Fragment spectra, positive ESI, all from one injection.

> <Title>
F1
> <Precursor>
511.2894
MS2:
81.071 999 "C6H9+"
67.055 919 "C5H7+"
95.086 748 "C7H11+"
93.070 673 "C7H9+"
79.055 539 "C6H7+"
335.258 458 "C21H35O3+"
261.222 405 "C18H29O+"
85.029 371 "C4H5O2+"
91.055 369 "C7H7+"
107.086 362 "C8H11+"
109.102 361 "C8H13+"
121.101 289 "C9H13+"
105.070 275 "C8H9+"
135.117 275 "C10H15+"
131.086 253 "C10H11+"
141.019 244 "C6H5O4+"
119.086 242 "C9H11+"
55.055 226 "C4H7+"
71.014 220 "C3H3O2+"
511.291 217 "C27H43O9+ (precursor)"
69.071 216 "C5H9+"
57.034 201 "C3H5O+"
73.029 189 "C3H5O2+"
133.101 187 "C10H13+"
104.107 182
145.101 174 "C11H13+"
123.117 166 "C9H15+"
113.024 164 "C5H5O3+"
Assignment: Best ion formula, uncertain: C27H43O9+. Confidence 0.81. Collision energy 27.5.

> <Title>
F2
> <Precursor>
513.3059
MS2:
277.216 999 "C18H29O2+"
67.055 904 "C5H7+"
179.143 902 "C12H19O+"
93.070 842 "C7H9+"
81.071 789 "C6H9+"
351.253 787 "C21H35O4+"
79.055 783 "C6H7+"
95.086 615 "C7H11+"
107.086 489 "C8H11+"
121.101 476 "C9H13+"
91.055 468 "C7H7+"
105.070 461 "C8H9+"
61.029 412 "C2H5O2+"
135.117 383 "C10H15+"
85.029 367 "C4H5O2+"
69.034 365 "C4H5O+"
109.102 341 "C8H13+"
57.034 324 "C3H5O+"
81.034 313 "C5H5O+"
69.071 305 "C5H9+"
97.029 285 "C5H5O2+"
133.102 279 "C10H13+"
55.055 271 "C4H7+"
161.132 262 "C12H17+"
71.086 258 "C5H11+"
119.086 246 "C9H11+"
127.039 244 "C6H7O3+"
259.206 244 "C18H27O+"
Assignment: A weak lead: MGMG 18:3;O, C27H46O10, [M+H-H2O]+. Confidence 0.71. Collision energy 27.5.

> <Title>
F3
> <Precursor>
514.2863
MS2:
285.170 999
81.034 993 "C5H5O+"
193.122 782 "C12H17O2+"
70.066 778
267.159 663 "C15H23O4+"
120.081 428
86.097 412
95.050 294 "C6H7O+"
83.086 242 "C6H11+"
72.082 236
84.081 229
91.055 209 "C7H7+"
175.112 166 "C12H15O+"
140.070 143
107.050 135 "C7H7O+"
309.169 131
119.086 130 "C9H11+"
67.055 125 "C5H7+"
168.102 125 "C9H14NO2+"
111.081 123 "C7H11O+"
136.076 120
69.071 116 "C5H9+"
79.055 116 "C6H7+"
157.101 112 "C12H13+"
84.045 105
147.117 99 "C11H15+"
129.070 86 "C10H9+"
93.070 81 "C7H9+"
Assignment: The ion is C22H44NO12+. Confidence 0.96. Collision energy 27.5.

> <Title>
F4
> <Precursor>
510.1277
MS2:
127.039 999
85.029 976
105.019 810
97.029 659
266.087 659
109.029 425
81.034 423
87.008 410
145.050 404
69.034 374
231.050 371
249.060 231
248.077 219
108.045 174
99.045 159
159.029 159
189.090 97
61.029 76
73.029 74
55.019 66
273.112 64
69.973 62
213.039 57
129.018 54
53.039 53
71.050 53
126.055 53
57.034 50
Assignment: By mass alone: 159.029 C6H7O5+, 145.050 C6H9O4+, 129.018 C5H5O4+, 127.039 C6H7O3+, 126.055 C6H8NO2+, 109.029 C6H5O2+, 108.045 C6H6NO+, 105.019 C3H5O4+, 99.045 C5H7O2+, 97.029 C5H5O2+. Collision energy 27.5.

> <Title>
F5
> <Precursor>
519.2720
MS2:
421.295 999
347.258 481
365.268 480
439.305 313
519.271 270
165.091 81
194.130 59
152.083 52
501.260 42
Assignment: Losses from the precursor: HPO3 to 439.305, H3PO4 to 421.295. Candidate ion formulas, none certain: C25H44O9P+ (79% of fragment height). If right, neutral C25H43O9P, [M+H]+. Assuming C25H44O9P+: fragment formulas: 439.305 C25H43O6+, 421.295 C25H41O5+, 365.268 C22H37O4+, 347.258 C22H35O3+, 165.091 C10H13O2+. Collision energy 27.5.

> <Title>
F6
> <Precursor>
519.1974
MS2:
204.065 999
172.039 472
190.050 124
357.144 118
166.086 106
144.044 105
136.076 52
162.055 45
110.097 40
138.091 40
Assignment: Losses from the precursor: C6H10O5 to 357.144. Candidate ion formulas, none certain: C25H31N2O10+ (97% of fragment height). Assuming C25H31N2O10+: assigned ions: 357.144 C19H21N2O5+, 204.065 C11H10NO3+, 190.050 C10H8NO3+, 172.039 C10H6NO2+, 166.086 C9H12NO2+, 162.055 C9H8NO2+, 144.044 C9H6NO+, 138.091 C8H12NO+, 136.076 C8H10NO+, 110.097 C7H12N+. Collision energy 27.5.

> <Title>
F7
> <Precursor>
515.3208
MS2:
515.317 999 "C31H47O4S+ (precursor)"
339.290 204 "C21H39O3+"
81.070 179 "C6H9+"
69.071 172 "C5H9+"
85.029 171 "C4H5O2+"
67.055 160 "C5H7+"
95.086 156 "C7H11+"
265.252 132 "C18H33O+"
55.055 122 "C4H7+"
83.086 114 "C6H11+"
141.018 111 "C6H5O4+"
93.070 109 "C7H9+"
71.013 81 "C3H3O2+"
121.101 79 "C9H13+"
135.117 77 "C10H15+"
97.102 76 "C7H13+"
113.023 67 "C5H5O3+"
79.055 66 "C6H7+"
73.029 64 "C3H5O2+"
107.086 64 "C8H11+"
57.034 59 "C3H5O+"
109.101 54 "C8H13+"
215.054 52
57.071 50 "C4H9+"
97.029 49 "C5H5O2+"
247.242 49 "C18H31+"
131.034 45 "C5H7O4+"
91.055 37 "C7H7+"
Assignment: Best ion formula, uncertain: C31H47O4S+. Confidence 0.51. Collision energy 27.5.

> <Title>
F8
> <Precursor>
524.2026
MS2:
166.086 999 "C9H12NO2+"
138.091 537 "C8H12NO+"
110.097 476 "C7H12N+"
492.177 377 "C26H26N3O7+"
464.182 371 "C25H26N3O6+"
359.124 363 "C18H19N2O6+"
265.097 322 "C16H13N2O2+"
339.098 320 "C18H15N2O5+"
120.081 309 "C8H10N+"
96.081 271 "C6H10N+"
371.124 252 "C19H19N2O6+"
293.092 229 "C17H13N2O3+"
295.108 224 "C17H15N2O3+"
108.081 212 "C7H10N+"
281.092 197 "C16H13N2O3+"
327.098 195 "C17H15N2O5+"
237.102 183 "C15H13N2O+"
311.102 164 "C17H15N2O4+"
283.108 161 "C16H15N2O3+"
253.097 156 "C15H13N2O2+"
446.172 156 "C25H24N3O5+"
136.076 142 "C8H10NO+"
94.066 118 "C6H8N+"
93.070 112 "C7H9+"
95.073 110
321.087 100 "C18H13N2O4+"
148.076 98 "C9H10NO+"
239.082 88 "C14H11N2O2+"
Assignment: C27H30N3O8+; most likely C27H29N3O8 as [M+H]+. No structure assigned. Confidence 0.81. Collision energy 27.5.

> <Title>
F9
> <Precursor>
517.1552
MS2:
163.039 999 "C9H7O3+"
135.044 136 "C8H7O2+"
145.028 103 "C9H5O2+"
85.029 79 "C4H5O2+"
117.034 59 "C8H5O+"
89.039 50 "C7H5+"
Assignment: [M+H]+ of C22H28O14; a weak lead is O=C(C=Cc1ccc(OC2OC(CO)C(O)C(O)C2O)c(O)c1)OC1CC(O)(C(=O)O)CC(O)C1O or something close to it. Confidence 0.52. Collision energy 27.5.
Possible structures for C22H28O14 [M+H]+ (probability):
  O=C(C=Cc1ccc(OC2OC(CO)C(O)C(O)C2O)c(O)c1)OC1CC(O)(C(=O)O)CC(O)C1O (13%)
  4-O-(4-O-glucopyranosylcaffeoyl)quinic acid, O=C(C=Cc1ccc(OC2OC(CO)C(O)C(O)C2O)c(O)c1)OC1C(O)CC(O)(C(=O)O)CC1O (6%)
  other (81%)

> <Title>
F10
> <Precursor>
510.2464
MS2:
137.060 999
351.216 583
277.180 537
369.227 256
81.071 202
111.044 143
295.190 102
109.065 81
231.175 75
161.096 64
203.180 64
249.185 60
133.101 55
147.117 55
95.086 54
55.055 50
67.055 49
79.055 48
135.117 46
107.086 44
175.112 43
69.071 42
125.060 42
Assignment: Losses from the precursor: C2H8NO4P to 369.227. By mass alone: 147.117 C11H15+, 133.101 C10H13+, 111.044 C6H7O2+, 109.065 C7H9O+, 95.086 C7H11+. Candidate ion formulas, none certain: C22H41NO10P+ (88% of fragment height); C27H37NNaO7+ (85% of fragment height). Collision energy 27.5.

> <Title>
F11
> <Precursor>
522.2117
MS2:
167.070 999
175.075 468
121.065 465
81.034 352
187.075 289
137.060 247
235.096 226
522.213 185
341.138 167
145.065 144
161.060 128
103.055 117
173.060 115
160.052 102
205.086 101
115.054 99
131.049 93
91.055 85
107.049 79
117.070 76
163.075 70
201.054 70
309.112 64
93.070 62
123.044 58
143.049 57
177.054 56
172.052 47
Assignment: Candidate ion formulas, none certain: C29H32NO8+ (93% of fragment height); C21H36N3O10S+ (93% of fragment height). Assuming C29H32NO8+: fragments: 341.138 C20H21O5+, 309.112 C19H17O4+, 235.096 C13H15O4+, 205.086 C12H13O3+, 201.054 C12H9O3+, 187.075 C12H11O2+, 177.054 C10H9O3+, 175.075 C11H11O2+, 173.060 C11H9O2+, 167.070 C9H11O3+, 163.075 C10H11O2+, 161.060 C10H9O2+, 145.065 C10H9O+, 143.049 C10H7O+, 137.060 C8H9O2+, 131.049 C9H7O+, 123.044 C7H7O2+, 121.065 C8H9O+, 117.070 C9H9+, 115.054 C9H7+, 107.049 C7H7O+, 103.055 C8H7+, 93.070 C7H9+, 91.055 C7H7+, 81.034 C5H5O+. Collision energy 27.5.

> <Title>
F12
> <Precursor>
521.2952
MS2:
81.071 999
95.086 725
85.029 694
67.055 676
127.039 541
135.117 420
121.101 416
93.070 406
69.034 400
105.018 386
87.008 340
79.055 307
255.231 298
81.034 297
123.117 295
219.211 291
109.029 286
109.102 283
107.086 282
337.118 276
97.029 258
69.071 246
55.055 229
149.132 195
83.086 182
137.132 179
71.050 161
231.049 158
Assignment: By mass alone: 149.132 C11H17+, 135.117 C10H15+, 127.039 C6H7O3+, 123.117 C9H15+, 121.101 C9H13+, 109.102 C8H13+, 109.029 C6H5O2+, 107.086 C8H11+, 105.018 C3H5O4+, 97.029 C5H5O2+, 95.086 C7H11+, 93.070 C7H9+, 87.008 C3H3O3+, 85.029 C4H5O2+, 83.086 C6H11+. Collision energy 27.5.

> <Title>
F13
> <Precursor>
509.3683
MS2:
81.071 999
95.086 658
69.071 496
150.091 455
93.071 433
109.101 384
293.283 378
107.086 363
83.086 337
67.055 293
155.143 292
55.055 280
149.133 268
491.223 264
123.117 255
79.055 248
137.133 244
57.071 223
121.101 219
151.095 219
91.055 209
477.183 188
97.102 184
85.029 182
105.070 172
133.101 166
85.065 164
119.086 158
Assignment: By mass alone: 155.143 C10H19O+, 150.091 C9H12NO+, 149.133 C11H17+, 137.133 C10H17+, 133.101 C10H13+, 123.117 C9H15+, 121.101 C9H13+, 119.086 C9H11+, 109.101 C8H13+, 107.086 C8H11+, 105.070 C8H9+, 97.102 C7H13+, 95.086 C7H11+, 91.055 C7H7+, 85.065 C5H9O+, 85.029 C4H5O2+. Possible markers: 91.055 (benzyl or tropylium). Collision energy 27.5.

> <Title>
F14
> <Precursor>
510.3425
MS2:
510.342 999 "C28H48NO7+ (precursor)"
237.076 692 "C12H13O5+"
193.050 541 "C10H9O4+"
149.023 538 "C8H5O3+"
300.289 258 "C18H38NO2+"
70.066 145 "C4H8N+"
146.118 74 "C7H16NO2+"
132.102 53 "C6H14NO2+"
86.097 37 "C5H12N+"
448.307 30 "C26H42NO5+"
57.071 29 "C4H9+"
84.081 28 "C5H10N+"
256.264 28 "C16H34NO+"
Assignment: Best ion formula, uncertain: C28H48NO7+. Confidence 0.64. Collision energy 27.5.
Possible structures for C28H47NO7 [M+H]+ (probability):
  CCCCCCCCCCCCN(CCOCCO)CCOC(=O)c1ccc(C(=O)OCCO)cc1 (in silico) (17%)
  other (83%)

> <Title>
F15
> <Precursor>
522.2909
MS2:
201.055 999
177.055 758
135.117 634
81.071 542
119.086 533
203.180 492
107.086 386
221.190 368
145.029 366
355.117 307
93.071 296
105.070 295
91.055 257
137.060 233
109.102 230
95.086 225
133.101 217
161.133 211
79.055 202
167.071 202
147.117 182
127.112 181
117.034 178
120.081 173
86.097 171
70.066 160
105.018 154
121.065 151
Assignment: By mass alone: 167.071 C9H11O3+, 161.133 C12H17+, 147.117 C11H15+, 135.117 C10H15+, 133.101 C10H13+, 127.112 C8H15O+, 121.065 C8H9O+, 120.081 C8H10N+, 119.086 C9H11+, 109.102 C8H13+, 107.086 C8H11+, 105.070 C8H9+, 105.018 C3H5O4+, 95.086 C7H11+, 91.055 C7H7+. Possible markers: 120.081 (phenylalanine immonium), 91.055 (benzyl or tropylium). Collision energy 27.5.

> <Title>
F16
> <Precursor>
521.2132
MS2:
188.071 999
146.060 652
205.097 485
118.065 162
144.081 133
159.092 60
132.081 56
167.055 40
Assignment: By mass alone: 159.092 C10H11N2+, 144.081 C10H10N+, 132.081 C9H10N+, 118.065 C8H8N+. Candidate ion formulas, none certain: C25H33N2O10+ (86% of fragment height). Collision energy 27.5.

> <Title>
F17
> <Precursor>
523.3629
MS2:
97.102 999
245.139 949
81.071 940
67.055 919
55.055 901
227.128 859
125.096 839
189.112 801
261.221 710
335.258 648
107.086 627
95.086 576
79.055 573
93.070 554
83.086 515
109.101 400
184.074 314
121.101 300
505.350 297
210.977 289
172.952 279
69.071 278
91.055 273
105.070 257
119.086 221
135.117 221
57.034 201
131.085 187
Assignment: By mass alone: 135.117 C10H15+, 131.085 C10H11+, 125.096 C8H13O+, 121.101 C9H13+, 119.086 C9H11+, 109.101 C8H13+, 107.086 C8H11+, 105.070 C8H9+, 97.102 C7H13+, 95.086 C7H11+, 93.070 C7H9+, 83.086 C6H11+. Collision energy 27.5.

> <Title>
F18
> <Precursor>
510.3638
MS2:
401.290 999 "C22H41O6+"
239.237 971 "C16H31O+"
57.071 894 "C4H9+"
71.086 772 "C5H11+"
383.279 693 "C22H39O5+"
95.086 618 "C7H11+"
81.071 460 "C6H9+"
85.102 356 "C6H13+"
127.039 332 "C6H7O3+"
83.086 320 "C6H11+"
85.029 316 "C4H5O2+"
67.055 314 "C5H7+"
109.102 297 "C8H13+"
145.049 293 "C6H9O4+"
69.071 253 "C5H9+"
97.029 243 "C5H5O2+"
313.273 204 "C19H37O3+"
69.034 177 "C4H5O+"
55.055 166 "C4H7+"
123.117 152 "C9H15+"
97.102 147 "C7H13+"
109.029 112 "C6H5O2+"
81.034 110 "C5H5O+"
99.044 90 "C5H7O2+"
184.074 83
57.034 82 "C3H5O+"
137.132 73 "C10H17+"
401.237 67
Assignment: [M+NH4]+ of C25H48O9; a weak lead is CCCCCCCCCCCCCCCC(=O)OCC1OC(OCC(O)CO)C(O)C(O)C1O or something close to it. Confidence 0.51. Collision energy 27.5.
Possible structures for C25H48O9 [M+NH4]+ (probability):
  CCCCCCCCCCCCCCCC(=O)OCC1OC(OCC(O)CO)C(O)C(O)C1O (23%)
  other (77%)

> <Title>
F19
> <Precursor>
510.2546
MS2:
201.149 999 "C11H21O3+"
183.138 796 "C11H19O2+"
147.117 259 "C11H15+"
85.029 255 "C4H5O2+"
123.117 215 "C9H15+"
165.127 186 "C11H17O+"
81.071 163 "C6H9+"
69.071 145 "C5H9+"
105.070 93 "C8H9+"
121.101 85 "C9H13+"
127.039 78 "C6H7O3+"
101.024 74 "C4H5O3+"
99.044 60 "C5H7O2+"
87.008 58 "C3H3O3+"
107.086 57 "C8H11+"
155.143 57 "C10H19O+"
81.034 55 "C5H5O+"
95.086 54 "C7H11+"
69.034 53 "C4H5O+"
71.086 52 "C5H11+"
97.029 51 "C5H5O2+"
109.065 51 "C7H9O+"
55.055 49 "C4H7+"
109.029 47 "C6H5O2+"
127.076 47 "C7H11O2+"
91.055 46 "C7H7+"
93.070 46 "C7H9+"
83.086 43 "C6H11+"
Assignment: C22H40NO12+; most likely C22H36O12 as [M+NH4]+. No structure assigned. Confidence 0.81. Collision energy 27.5.

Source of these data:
Organism listed for the study: Portulaca oleracea
Acquired on: Q Exactive
Study: Reference metabolome of Portulaca oleracea, several tissues, redundant spectra removed
